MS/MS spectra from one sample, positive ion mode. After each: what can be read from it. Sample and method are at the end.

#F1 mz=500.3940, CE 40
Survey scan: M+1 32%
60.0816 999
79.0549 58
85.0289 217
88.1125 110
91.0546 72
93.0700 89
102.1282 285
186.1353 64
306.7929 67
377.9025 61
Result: Tentative formulas, best first: C28H54NO6+ 0.79. Assuming C28H54NO6+: fragments: 102.1282 C6H16N+, 93.0700 C7H9+, 91.0546 C7H7+, 88.1125 C5H14N+, 85.0289 C4H5O2+, 79.0549 C6H7+, 60.0816 C3H10N+. Retention time: 70 s.

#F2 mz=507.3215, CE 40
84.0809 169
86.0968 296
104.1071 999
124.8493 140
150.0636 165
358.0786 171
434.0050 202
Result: Small ions: 104.1071 C5H14NO+, 86.0968 C5H12N+, 84.0809 C5H10N+. Possible markers: 104.1071 (choline), 86.0968 (leucine or isoleucine immonium), 84.0809 (lysine or pipecolate immonium). Tentative formulas, best first: C31H43N2O4+ 0.16. The spectrum may be mixed. Retention time: 78 s.

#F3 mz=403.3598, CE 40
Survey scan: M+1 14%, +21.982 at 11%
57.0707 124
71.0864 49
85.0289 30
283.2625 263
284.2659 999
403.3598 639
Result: Ion formula C23H48NO4+; adduct and structure open. What was isolated is the M+1 isotope of that ion. Retention time: 79 s.

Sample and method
Species: Mus musculus
Mass spectrometer: Thermo Q Exactive Plus Orbitrap
Time: 3 days post-surgery
Treatment: transverse aortic constriction
Material: heart
Genotype: Fgf21 floxed control (wild type)
Method: positive ion mode, reversed phase C18
This injection: timepoint: 3 Days
Title: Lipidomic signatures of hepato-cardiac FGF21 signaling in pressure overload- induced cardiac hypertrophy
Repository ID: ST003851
